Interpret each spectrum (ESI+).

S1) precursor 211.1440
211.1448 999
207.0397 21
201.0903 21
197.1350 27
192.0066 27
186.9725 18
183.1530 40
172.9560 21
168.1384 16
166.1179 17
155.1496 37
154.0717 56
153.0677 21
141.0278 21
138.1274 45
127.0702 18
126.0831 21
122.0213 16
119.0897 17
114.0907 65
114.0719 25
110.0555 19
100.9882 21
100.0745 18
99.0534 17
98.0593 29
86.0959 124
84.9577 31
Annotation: [M+H]+ of C11H18N2O2; a weak lead is Cyclo(proline-leucine), CC(C)CC1NC(=O)C2CCCN2C1=O or something close to it. Observed at 3.7 min.

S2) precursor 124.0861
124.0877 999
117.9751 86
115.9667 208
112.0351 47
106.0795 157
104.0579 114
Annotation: Ion formula C6H10N3+; adduct and structure open. This scan alone may not settle the call. Observed at 5.1 min.

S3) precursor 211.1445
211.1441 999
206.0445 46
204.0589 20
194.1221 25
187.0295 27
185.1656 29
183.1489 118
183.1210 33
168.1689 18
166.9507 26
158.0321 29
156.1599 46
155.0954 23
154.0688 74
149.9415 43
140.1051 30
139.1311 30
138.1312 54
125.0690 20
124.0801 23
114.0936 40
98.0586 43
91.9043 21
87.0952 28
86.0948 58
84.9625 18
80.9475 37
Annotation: [M+H]+ of C11H18N2O2; a weak lead is Cyclo(proline-leucine), CC(C)CC1NC(=O)C2CCCN2C1=O or something close to it. Observed at 5.0 min.

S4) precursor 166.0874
166.0864 179 C9H12NO2+ precursor
162.0058 51
149.0668 58
149.0094 40
148.0867 58
133.9723 42
133.0762 47
125.0682 33
124.0846 164
122.0960 37
120.0807 999 C8H10N+ loss of CH2O2
103.0419 35
84.9601 72
84.0061 35
Annotation: Ion formula C9H12NO2+; adduct and structure open. This scan alone may not settle the call. Observed at 5.3 min.
Possible structures (probability): 0.24 Cinnamic acid, O=C(O)C=Cc1ccccc1 as [M+NH4]+; 0.08 Phenylalanine, NC(Cc1ccccc1)C(=O)O as [M+H]+; 0.68 not listed

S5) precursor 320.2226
320.2220 66 C19H30NO3+ precursor
318.3061 41
318.1501 56
318.0824 73
315.0541 46
295.0016 66
285.9755 46
264.0959 70
252.1035 63
244.0478 70
226.9695 49
225.0498 70
220.0892 44
179.0062 61
171.9749 61
169.9843 46
168.0870 44
167.0888 100
166.0848 841 C9H12NO2+
166.0484 75 C8H8NO3+
155.1437 146 C10H19O+
155.1199 131
149.0614 109
131.0464 58
121.0841 100
120.0797 999 C8H10N+
103.0546 75 C8H7+
86.0959 73 C5H12N+
Annotation: [M+H]+ of C19H29NO3; a weak lead is Phe-C10:0, CCCCCCCCCC(=O)NC(Cc1ccccc1)C(=O)O or something close to it. This scan alone may not settle the call. Observed at 4.6 min.
Possible structures for C19H29NO3 [M+H]+ (probability): 0.38 Phe-C10:0, CCCCCCCCCC(=O)NC(Cc1ccccc1)C(=O)O; 0.10 2-(3,7-dimethyloctanoylamino)-3-phenylpropanoic acid, CC(C)CCCC(C)CC(=O)NC(Cc1ccccc1)C(=O)O; 0.52 not listed

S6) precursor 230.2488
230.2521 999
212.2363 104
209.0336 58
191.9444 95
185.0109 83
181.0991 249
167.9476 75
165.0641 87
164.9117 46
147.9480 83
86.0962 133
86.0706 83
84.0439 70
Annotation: Losses from the precursor: H2O to 212.2363. Low-mass fragments fit 86.0962 C5H12N+. Observed at 3.5 min.

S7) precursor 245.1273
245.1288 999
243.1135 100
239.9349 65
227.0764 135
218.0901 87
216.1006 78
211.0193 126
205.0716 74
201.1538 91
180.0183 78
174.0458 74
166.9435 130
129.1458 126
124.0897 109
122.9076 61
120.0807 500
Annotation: Best ion formula, uncertain: C14H17N2O2+. This scan alone may not settle the call. Observed at 3.3 min.

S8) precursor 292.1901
289.0730 31
265.8142 23
262.7324 36
245.0219 49
239.9548 43
238.0519 36
217.1569 47 C15H21O+ loss of C2H5NO2
212.9951 54
186.0639 51
185.0572 23
179.0202 40
177.0205 43
167.0880 49
166.0859 598 C9H12NO2+
166.0538 36
154.0163 43
150.0258 54
131.0439 43
127.1157 63
122.0702 25
121.0804 159
120.0811 999 C8H10N+
107.0483 56 C7H7O+
103.0435 45
Annotation: Ion C17H26NO3+, likely [M+H]+ of C17H25NO3; structure open. This scan alone may not settle the call. Observed at 3.9 min.
Possible structures for C17H25NO3 [M+H]+ (probability): 0.19 Phe-C8:0, CCCCCCCC(=O)NC(Cc1ccccc1)C(=O)O; 0.03 CC(C)CCCCC(=O)NC(Cc1ccccc1)C(=O)O (in silico); 0.78 not listed

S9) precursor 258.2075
249.1048 87
243.1237 124
241.9919 52
241.2074 84
237.0323 55
230.8665 52
223.0618 58
214.9348 61
213.0293 98
212.2023 176 C13H26NO+ loss of CH2O2
212.1089 61
197.1281 113
196.0643 75
193.9711 78
183.1181 110
169.9589 75
159.0928 69
159.0706 64
157.9758 52
142.0801 66
137.0760 84
136.0661 69
133.1059 49
132.1020 999 C6H14NO2+
127.1089 297
87.1015 78
86.0971 915 C5H12N+
86.0761 98
Annotation: Ion C14H28NO3+, likely [M+H]+ of C14H27NO3; structure open. Class: Carboxylic acids and derivatives. This scan alone may not settle the call. Observed at 3.8 min.

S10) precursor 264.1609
262.1042 149
251.1058 54
250.1255 89
244.1638 67
242.8300 105
242.1107 76
241.2594 48
241.0117 79
240.0007 51
227.1441 51
224.0723 54
215.0340 79
206.0922 127
204.0797 98
193.0959 98
190.0475 89
185.0945 63 C13H13O+ loss of C2H9NO2
172.0478 98
167.0893 152
166.0866 999 C9H12NO2+ loss of C6H10O
149.0568 63
138.0911 95 C8H12NO+
121.0821 63
120.0797 989 C8H10N+
120.0559 95
113.0927 51
99.0778 140
Annotation: [M+H]+ of C15H21NO3; a weak lead is Phe-C6:0, CCCCCC(=O)NC(Cc1ccccc1)C(=O)O or something close to it. This scan alone may not settle the call. Observed at 3.3 min.
Possible structures for C15H21NO3 [M+H]+ (probability): 0.38 Phe-C6:0, CCCCCC(=O)NC(Cc1ccccc1)C(=O)O; 0.15 2-(4-methylpentanoylamino)-3-phenylpropanoic acid, CC(C)CCC(=O)NC(Cc1ccccc1)C(=O)O; 0.47 not listed

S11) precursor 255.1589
250.9390 74
239.1725 87
237.1489 50 C14H21O3+ loss of H2O
234.0183 78
224.0354 87
223.0793 56
219.1359 65 C14H19O2+ loss of 2 H2O
214.1772 105
212.9845 96
200.2064 40
199.0895 62
197.1399 50
196.1404 109
195.8754 84
195.1373 999 C12H19O2+ loss of C2H4O2
191.1406 84 C13H19O+ loss of CH2O2 + H2O
181.0698 71
153.0884 93
151.1410 74
143.0025 87
139.0722 59
123.0601 112
122.1026 50
112.0631 90
110.0647 68
109.0973 81
107.0827 40
Annotation: Best ion formula, uncertain: C14H23O4+. This scan alone may not settle the call. Observed at 3.4 min.

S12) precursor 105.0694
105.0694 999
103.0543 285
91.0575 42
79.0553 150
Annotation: Ion formula C8H9+; adduct and structure open. This scan alone may not settle the call. Observed at 3.6 min.

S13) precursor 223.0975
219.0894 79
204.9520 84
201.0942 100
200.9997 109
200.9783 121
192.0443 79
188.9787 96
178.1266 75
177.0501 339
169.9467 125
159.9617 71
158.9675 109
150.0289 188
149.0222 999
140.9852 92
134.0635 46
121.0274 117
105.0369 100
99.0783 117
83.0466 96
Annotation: Ion formula C12H15O4+; adduct and structure open. This scan alone may not settle the call. Much of the strong signal is not assigned to this ion. Observed at 3.6 min.

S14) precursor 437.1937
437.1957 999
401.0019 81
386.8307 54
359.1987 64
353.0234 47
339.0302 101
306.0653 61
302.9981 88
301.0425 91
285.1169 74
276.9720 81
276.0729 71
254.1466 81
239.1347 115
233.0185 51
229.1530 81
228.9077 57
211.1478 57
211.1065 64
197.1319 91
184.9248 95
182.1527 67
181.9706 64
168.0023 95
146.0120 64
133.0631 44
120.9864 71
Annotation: Ion formula C24H30NaO6+; adduct and structure open. Another ion of the same compound would help confirm this. Observed at 4.1 min.

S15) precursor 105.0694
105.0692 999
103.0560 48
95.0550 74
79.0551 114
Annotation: Ion formula C8H9+; adduct and structure open. This scan alone may not settle the call. Observed at 4.1 min.

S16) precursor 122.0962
122.0959 175 C8H12N+ precursor
120.0774 31
113.9629 46
106.0739 23
105.0693 999 C8H9+ loss of NH3
105.0288 29
103.0533 35
99.9490 24
80.0570 34
79.0558 149
Annotation: Ion formula C8H12N+; adduct and structure open. Class: Benzene and substituted derivatives. This scan alone may not settle the call. Observed at 3.6 min.

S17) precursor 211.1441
211.1447 999 C11H19N2O2+ precursor
197.1298 13 C10H17N2O2+ loss of CH2
196.0883 13
188.0654 17
184.1525 22
183.1493 90 C10H19N2O+ loss of CO
183.0701 18
172.9507 12
171.1120 15 C8H15N2O2+ loss of C3H4
167.0866 15
166.1252 17
155.0863 15
155.0680 15
154.0749 51
148.0278 16
139.1138 15
138.1288 22 C9H16N+ loss of C2H3NO2
136.1114 17 C9H14N+ loss of C2H5NO2
132.9634 13
127.0850 11 C6H11N2O+ loss of C5H8O
125.0635 17
122.0952 13 C8H12N+ loss of C3H7NO2
114.0905 38 C6H12NO+ loss of C5H7NO
110.0651 11
98.0584 13 C5H8NO+
95.0863 14 C7H11+
86.0959 117 C5H12N+
84.9584 13
Annotation: [M+H]+ of C11H18N2O2; a weak lead is Cyclo(proline-leucine), CC(C)CC1NC(=O)C2CCCN2C1=O or something close to it. Class: Carboxylic acids and derivatives. Observed at 3.3 min.
Possible structures for C11H18N2O2 [M+H]+ (probability): 0.57 Cyclo(proline-leucine), CC(C)CC1NC(=O)C2CCCN2C1=O; 0.06 CCCCC1NC(=O)C2CCCN2C1=O; 0.37 not listed

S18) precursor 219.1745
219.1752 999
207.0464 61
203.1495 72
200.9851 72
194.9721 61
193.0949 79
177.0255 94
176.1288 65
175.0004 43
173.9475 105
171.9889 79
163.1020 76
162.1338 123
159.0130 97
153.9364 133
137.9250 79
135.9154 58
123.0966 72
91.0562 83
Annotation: Best ion formula, uncertain: C15H23O+. This scan alone may not settle the call. Observed at 5.0 min.

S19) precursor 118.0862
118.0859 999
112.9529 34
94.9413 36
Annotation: Best ion formula, uncertain: C5H12NO2+. This scan alone may not settle the call. Observed at 5.2 min.

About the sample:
Species named by the depositors: Escherichia coli
Acquired on: maXis 4G
Preparation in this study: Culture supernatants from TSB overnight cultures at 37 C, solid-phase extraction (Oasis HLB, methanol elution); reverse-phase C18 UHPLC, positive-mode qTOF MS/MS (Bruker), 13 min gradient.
This injection: medium: tryptic soy broth; extract: solid-phase extraction, methanol eluate; material: culture supernatant
Project: AMG Bloom Attack
Repository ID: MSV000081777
